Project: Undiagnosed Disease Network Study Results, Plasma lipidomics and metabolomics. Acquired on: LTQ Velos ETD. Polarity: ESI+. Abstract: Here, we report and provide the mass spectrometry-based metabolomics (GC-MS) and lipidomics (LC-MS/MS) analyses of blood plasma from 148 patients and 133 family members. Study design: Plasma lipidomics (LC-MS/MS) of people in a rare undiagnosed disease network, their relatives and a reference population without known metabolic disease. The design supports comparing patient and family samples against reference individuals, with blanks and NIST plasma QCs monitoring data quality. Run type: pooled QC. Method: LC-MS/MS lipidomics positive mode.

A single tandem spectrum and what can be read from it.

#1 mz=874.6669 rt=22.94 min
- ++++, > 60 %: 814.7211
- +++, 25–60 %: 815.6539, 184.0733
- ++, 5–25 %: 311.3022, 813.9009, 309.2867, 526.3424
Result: Ion formula probably C52H93NO7P+. This scan alone may not settle the call. Much of the strong signal is not assigned to this ion.
